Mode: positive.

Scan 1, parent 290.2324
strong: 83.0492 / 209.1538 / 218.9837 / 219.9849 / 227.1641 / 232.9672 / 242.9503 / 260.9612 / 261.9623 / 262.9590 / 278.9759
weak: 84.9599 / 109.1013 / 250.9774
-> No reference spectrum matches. No confident formula. Small ions: 83.0492 C5H7O+. It comes off at 13 s.

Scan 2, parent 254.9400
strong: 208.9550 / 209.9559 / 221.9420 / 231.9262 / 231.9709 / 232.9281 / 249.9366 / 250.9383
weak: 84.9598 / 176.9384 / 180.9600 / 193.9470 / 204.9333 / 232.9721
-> Likely inorganic or metal-containing ion. Estimated probability 0.80. It comes off at 13 s.

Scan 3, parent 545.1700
strong: 203.0529 [C6H12NaO6+] / 245.0507 [C6H13O10+] / 305.0711 [C8H17O12+] / 365.1058 [C12H22NaO11+ loss of C6H12O6] / 366.1095
weak: 185.0296 / 219.0175 / 227.0403 [C6H11O9+] / 246.0518 / 306.0732 / 313.0590 / 317.0724 / 321.0475 / 335.0823
-> Ion formula probably C18H34NaO17+. Another ion of the same compound would help confirm this. Estimated probability 0.68. It comes off at 19 s.

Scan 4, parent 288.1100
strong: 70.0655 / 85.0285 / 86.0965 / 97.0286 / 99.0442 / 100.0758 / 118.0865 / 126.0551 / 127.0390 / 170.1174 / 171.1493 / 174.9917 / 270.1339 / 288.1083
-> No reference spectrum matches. Formula candidates: C11H19N3O4P+ (score 0.74, explains 84%). If right, neutral C11H18N3O4P, [M+H]+. Under C11H19N3O4P+: main product ions: 171.1493 C9H19N2O+, 100.0758 C5H10NO+, 86.0965 C5H12N+, 70.0655 C4H8N+. It comes off at 22 s.

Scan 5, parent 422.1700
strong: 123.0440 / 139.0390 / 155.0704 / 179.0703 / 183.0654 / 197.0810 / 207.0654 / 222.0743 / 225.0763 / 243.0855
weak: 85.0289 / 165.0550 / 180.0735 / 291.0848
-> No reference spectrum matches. No confident formula. Small ions: 155.0704 C8H11O3+, 139.0390 C7H7O3+, 85.0289 C4H5O2+. It comes off at 29 s.

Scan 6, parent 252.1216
strong: 59.0496 [C3H7O+ loss of C10H11NO3] / 71.0495 [C4H7O+ loss of C9H11NO3] / 83.0493 [C5H7O+ loss of C8H11NO3] / 87.0442 [C4H7O2+ loss of C9H11NO2] / 99.0441 [C5H7O2+ loss of C8H11NO2] / 109.0649 [C7H9O+ loss of C6H9NO3] / 123.0441 [C7H7O2+ loss of C6H11NO2] / 130.0501 [C5H8NO3+ loss of C8H10O] / 137.0459 / 151.0394 [C8H7O3+ loss of C5H11NO] / 166.0864 [C9H12NO2+ loss of C4H6O2] / 206.1173 [C12H16NO2+ loss of CH2O2] / 252.1233 [precursor]
weak: 97.0650 [C6H9O+ loss of C7H9NO3]
-> Ion formula probably C13H18NO4+. A better scan would help confirm this. Estimated probability 0.76. It comes off at 30 s.

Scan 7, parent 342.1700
strong: 99.0805 [C6H11O+] / 105.0336 [C7H5O+] / 112.0507 / 140.0684 / 163.0756 [C10H11O2+ loss of C10H13NO2] / 181.0496 [C9H9O4+ loss of C11H15N] / 210.1239 [C12H18O3+•] / 211.1277
weak: 69.0337 [C4H5O+] / 71.0495 [C4H7O+] / 85.0285 [C4H5O2+] / 87.0442 [C4H7O2+] / 97.0400 / 127.0390 [C6H7O3+]
-> Ion formula probably C20H24NO4+. Estimated probability 0.77. It comes off at 35 s.

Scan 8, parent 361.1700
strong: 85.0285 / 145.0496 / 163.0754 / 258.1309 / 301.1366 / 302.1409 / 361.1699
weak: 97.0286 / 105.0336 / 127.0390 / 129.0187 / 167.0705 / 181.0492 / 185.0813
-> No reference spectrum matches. No confident formula. Small ions: 129.0187 C5H5O4+, 127.0390 C6H7O3+, 97.0286 C5H5O2+, 85.0285 C4H5O2+. It comes off at 38 s.

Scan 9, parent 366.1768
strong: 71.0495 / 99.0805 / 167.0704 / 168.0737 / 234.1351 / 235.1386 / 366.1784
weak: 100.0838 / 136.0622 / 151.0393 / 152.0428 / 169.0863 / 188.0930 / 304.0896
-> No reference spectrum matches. No confident formula. Losses from the precursor: C5H8O4 to 234.1351. Small ions: 99.0805 C6H11O+, 71.0495 C4H7O+. It comes off at 40 s.

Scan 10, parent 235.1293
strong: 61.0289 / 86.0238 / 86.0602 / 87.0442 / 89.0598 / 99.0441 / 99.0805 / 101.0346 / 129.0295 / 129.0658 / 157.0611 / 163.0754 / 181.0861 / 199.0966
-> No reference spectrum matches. No confident formula. Small ions: 129.0658 C5H9N2O2+, 101.0346 C3H5N2O2+, 99.0805 C6H11O+, 99.0441 C5H7O2+, 89.0598 C4H9O2+, 87.0442 C4H7O2+, 86.0602 C4H8NO+, 86.0238 C3H4NO2+, 61.0289 C2H5O2+. Often a marker: 89.0598 (polyethylene glycol unit); isomers are possible. It comes off at 41 s.

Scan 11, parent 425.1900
strong: 206.0790 [C9H13NNaO3+] / 224.0896 [C9H15NNaO4+] / 225.0754 [C11H13O5+] / 225.1104 [C10H18NaO4+]
weak: 83.0494 / 84.0446 / 104.1070 / 140.0682 [C5H11NNaO2+] / 167.0706 / 184.0733 / 207.0828 / 209.0790 / 239.0890 [C10H16NaO5+ loss of C8H14N2O3]
-> [2M+Na]+ of C9H15NO4; best candidate, uncertain: 4-(4-oxopentanoylamino)butanoic acid, CC(=O)CCC(=O)NCCCC(=O)O. Another ion of the same compound would help confirm this. Estimated probability 0.55. It comes off at 42 s.

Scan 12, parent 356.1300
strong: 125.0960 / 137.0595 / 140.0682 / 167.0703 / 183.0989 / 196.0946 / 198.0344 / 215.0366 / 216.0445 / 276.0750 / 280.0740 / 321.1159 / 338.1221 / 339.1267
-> Likely iron adduct ion: FeC16H28O5+. A better scan would help confirm this. Estimated probability 0.79. It comes off at 57 s.

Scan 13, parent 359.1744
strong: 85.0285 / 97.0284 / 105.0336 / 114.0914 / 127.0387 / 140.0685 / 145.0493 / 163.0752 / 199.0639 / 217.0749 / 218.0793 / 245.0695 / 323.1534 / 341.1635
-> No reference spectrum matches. Formula candidates: C15H27N4O4S+ (score 0.15, explains 90%). Losses from the precursor: H2O to 341.1635, 2 H2O to 323.1534. Small ions: 114.0914 C6H12NO+, 97.0284 C5H5O2+, 85.0285 C4H5O2+. It comes off at 57 s.

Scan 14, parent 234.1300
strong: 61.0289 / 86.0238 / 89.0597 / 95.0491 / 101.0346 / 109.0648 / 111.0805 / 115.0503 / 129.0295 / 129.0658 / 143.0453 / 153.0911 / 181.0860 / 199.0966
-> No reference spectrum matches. No confident formula. It comes off at 58 s.

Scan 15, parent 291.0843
strong: 119.0492 [C8H7O+ loss of C7H8O5] / 123.0440 [C7H7O2+ loss of C8H8O4] / 126.0550 / 139.0390 [C7H7O3+ loss of C8H8O3] / 147.0441 [C9H7O2+ loss of C6H8O4] / 165.0547 [C9H9O3+ loss of C6H6O3]
weak: 95.0491 [C6H7O+ loss of C9H8O5] / 99.0441 [C5H7O2+ loss of C10H8O4] / 124.0473 / 140.0423 / 151.0755 [C9H11O2+ loss of C6H4O4] / 179.0702 [C10H11O3+ loss of C5H4O3] / 207.0655 [C11H11O4+ loss of C4H4O2] / 239.1272
-> Likely epicatechin, Oc1cc(O)c2c(c1)OC(c1ccc(O)c(O)c1)C(O)C2 or a close isomer (C15H14O6, [M+H]+). Estimated probability 0.84. It comes off at 64 s.
Chance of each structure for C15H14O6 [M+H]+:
- epicatechin, Oc1cc(O)c2c(c1)OC(c1ccc(O)c(O)c1)C(O)C2, p=48%
- Oc1cc(O)c(CC2OC2c2ccc(O)c(O)c2)c(O)c1, p=7%
- 2-(2,3-dihydroxyphenyl)-3,4-dihydro-2H-chromene-3,5,7-triol, Oc1cc(O)c2c(c1)OC(c1cccc(O)c1O)C(O)C2, p=6%
- not listed, p=39%

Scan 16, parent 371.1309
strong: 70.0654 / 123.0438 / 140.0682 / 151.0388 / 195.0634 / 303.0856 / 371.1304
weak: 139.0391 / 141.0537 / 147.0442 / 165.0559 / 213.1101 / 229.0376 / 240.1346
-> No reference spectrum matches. No confident formula. Small ions: 139.0391 C7H7O3+, 70.0654 C4H8N+. Often a marker: 70.0654 (proline immonium); isomers are possible. It comes off at 68 s.

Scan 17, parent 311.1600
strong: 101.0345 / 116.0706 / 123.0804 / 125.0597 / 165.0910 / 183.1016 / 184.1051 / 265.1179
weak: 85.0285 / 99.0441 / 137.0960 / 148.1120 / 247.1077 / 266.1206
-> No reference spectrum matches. Formula candidates: C15H23N2O5+ (score 0.50, explains 92%). If right, neutral C15H22N2O5, [M+H]+. Under C15H23N2O5+: fragment formulas: 265.1179 C13H17N2O4+, 247.1077 C13H15N2O3+, 183.1016 C10H15O3+, 165.0910 C10H13O2+, 148.1120 C10H14N+, 137.0960 C9H13O+, 125.0597 C7H9O2+, 116.0706 C5H10NO2+, 101.0345 C3H5N2O2+, 99.0441 C5H7O2+, 85.0285 C4H5O2+. Losses from the precursor: C2H6O to 265.1179. It comes off at 82 s.

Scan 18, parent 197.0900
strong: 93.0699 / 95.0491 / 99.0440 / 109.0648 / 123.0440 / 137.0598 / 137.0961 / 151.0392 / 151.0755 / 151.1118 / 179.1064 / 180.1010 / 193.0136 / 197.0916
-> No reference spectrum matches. No confident formula. It comes off at 83 s.

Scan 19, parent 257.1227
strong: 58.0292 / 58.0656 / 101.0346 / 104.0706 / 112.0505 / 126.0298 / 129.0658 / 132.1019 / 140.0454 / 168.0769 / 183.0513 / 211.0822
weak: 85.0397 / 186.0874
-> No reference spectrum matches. No confident formula. Losses from the precursor: C2H6O to 211.0822. Small ions: 140.0454 C5H6N3O2+, 132.1019 C6H14NO2+, 129.0658 C5H9N2O2+, 112.0505 C4H6N3O+, 104.0706 C4H10NO2+, 101.0346 C3H5N2O2+, 85.0397 C3H5N2O+, 58.0656 C3H8N+, 58.0292 C2H4NO+. It comes off at 84 s.

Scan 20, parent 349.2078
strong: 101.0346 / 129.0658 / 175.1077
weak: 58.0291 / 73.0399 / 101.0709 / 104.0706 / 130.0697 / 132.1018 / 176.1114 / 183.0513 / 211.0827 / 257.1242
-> Possibly a dimer of the ion at 175.1077. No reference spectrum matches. Formula candidates: C14H29N4O6+ (score 0.67, explains 79%). If right, neutral C14H28N4O6, [M+H]+. Under C14H29N4O6+: assigned ions: 175.1077 C7H15N2O3+, 129.0658 C5H9N2O2+, 104.0706 C4H10NO2+, 101.0346 C3H5N2O2+. It comes off at 84 s.

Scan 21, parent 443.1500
strong: 181.0495 [C9H9O4+] / 206.0547 [C9H11NaO4+•] / 443.1519 [precursor]
weak: 113.0206 / 140.0684 / 173.0210 [C8H6NaO3+] / 175.1080 / 182.0532 / 183.1010 [C10H15O3+] / 185.0422 / 223.0944 [C10H16NaO4+] / 243.1202 [C10H20NaO5+] / 259.0783 / 265.1428 [C15H21O4+ loss of C3H7NaO7]
-> Likely formula C18H28O11 ([M+Na]+, ion C18H28NaO11+). A better scan would help confirm this. Estimated probability 0.82. It comes off at 85 s.

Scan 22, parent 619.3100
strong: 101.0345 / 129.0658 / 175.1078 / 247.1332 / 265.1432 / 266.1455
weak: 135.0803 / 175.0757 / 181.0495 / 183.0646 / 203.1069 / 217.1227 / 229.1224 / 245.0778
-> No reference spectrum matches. No confident formula. Small ions: 129.0658 C5H9N2O2+, 101.0345 C3H5N2O2+. It comes off at 87 s.

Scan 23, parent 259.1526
strong: 93.0699 [C7H9+ loss of C6H14O5] / 95.0491 [C6H7O+ loss of C7H16O4] / 97.0648 [C6H9O+ loss of C7H14O4] / 99.0440 [C5H7O2+ loss of C8H16O3] / 109.0648 [C7H9O+ loss of C6H14O4] / 111.0804 [C7H11O+ loss of C6H12O4] / 121.0648 [C8H9O+ loss of C5H14O4] / 139.0754 [C8H11O2+ loss of C5H12O3] / 165.0912 [C10H13O2+ loss of C3H10O3] / 167.0704 / 205.1221 [C13H17O2+ loss of 3 H2O] / 223.0971 / 223.1321 [C13H19O3+ loss of 2 H2O] / 241.1069
-> Ion formula probably C13H23O5+. Another ion of the same compound would help confirm this. Estimated probability 0.71. It comes off at 87 s.

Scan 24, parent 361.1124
strong: 87.0441 [C4H7O2+] / 181.0495 [C9H9O4+ loss of C6H12O6] / 182.0528
weak: 81.0336 / 85.0285 / 89.0597 / 131.0702 [C6H11O3+] / 140.0467 / 155.0703 [C8H11O3+] / 171.0651 / 199.0599 [C9H11O5+ loss of C6H10O5] / 208.0968 / 219.1225 / 325.0905
-> Tentatively COc1cc(C(=O)OCC2OC(O)C(O)C(O)C2O)cc(OC)c1O or a related isomer (C15H20O10, [M+H]+). Estimated probability 0.53. It comes off at 94 s.
Chance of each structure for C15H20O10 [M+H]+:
- COc1cc(C(=O)OCC2OC(O)C(O)C(O)C2O)cc(OC)c1O, p=53%
- not listed, p=47%

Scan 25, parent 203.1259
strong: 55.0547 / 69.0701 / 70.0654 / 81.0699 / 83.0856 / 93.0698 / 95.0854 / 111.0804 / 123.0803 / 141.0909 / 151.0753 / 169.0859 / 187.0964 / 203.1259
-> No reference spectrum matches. No confident formula. Small ions: 95.0854 C7H11+, 83.0856 C6H11+, 81.0699 C6H9+, 70.0654 C4H8N+. Often a marker: 70.0654 (proline immonium); isomers are possible. It comes off at 99 s.

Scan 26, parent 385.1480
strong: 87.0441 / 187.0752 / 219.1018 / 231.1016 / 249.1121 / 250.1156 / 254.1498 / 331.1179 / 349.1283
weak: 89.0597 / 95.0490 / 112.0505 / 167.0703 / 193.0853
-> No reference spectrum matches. No confident formula. Losses from the precursor: 2 H2O to 349.1283, 3 H2O to 331.1179. Small ions: 112.0505 C4H6N3O+, 89.0597 C4H9O2+, 87.0441 C4H7O2+. It comes off at 104 s.

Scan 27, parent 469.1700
strong: 140.0469 [C7H8O3+•] / 155.0702 [C8H11O3+] / 163.0755 [C10H11O2+] / 167.0703 [C9H11O3+] / 181.0495 [C9H9O4+] / 193.0858 [C11H13O3+] / 209.0805 [C11H13O4+] / 213.1123 [C11H17O4+] / 232.0706 / 243.0855 [C11H15O6+] / 285.1110 [C17H17O4+ loss of C5H12O7] / 303.1222 [C17H19O5+ loss of C5H10O6] / 321.1330 [C17H21O6+ loss of C5H8O5] / 469.1678 [precursor]
-> Ion formula probably C22H29O11+. Estimated probability 0.60. It comes off at 105 s.

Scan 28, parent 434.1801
strong: 89.0597 [C4H9O2+] / 90.0630 / 133.0859 / 134.0892 / 303.0855 [C14H16NaO6+ loss of C6H13NO2]
weak: 87.0441 [C4H7O2+] / 91.0636 / 123.0439 / 135.0902 / 151.0389 [C8H7O3+] / 177.1121 [C8H17O4+] / 178.1155 / 416.2574 / 417.2598
-> Ion formula probably C20H29NNaO8+. Another ion of the same compound would help confirm this. Estimated probability 0.63. It comes off at 110 s.

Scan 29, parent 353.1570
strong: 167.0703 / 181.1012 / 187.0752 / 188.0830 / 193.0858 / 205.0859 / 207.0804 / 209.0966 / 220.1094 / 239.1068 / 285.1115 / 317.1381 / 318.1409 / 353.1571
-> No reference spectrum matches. No confident formula. It comes off at 116 s.

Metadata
Organism or sample type: Homo sapiens
Mass spectrometer: Q Exactive
Study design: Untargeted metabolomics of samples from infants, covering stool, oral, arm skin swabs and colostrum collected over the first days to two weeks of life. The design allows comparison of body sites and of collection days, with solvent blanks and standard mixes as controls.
Extract: ethanol-water (9:1)
Method: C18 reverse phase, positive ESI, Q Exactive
Time: day 5
Material: oral cavity swab
Repository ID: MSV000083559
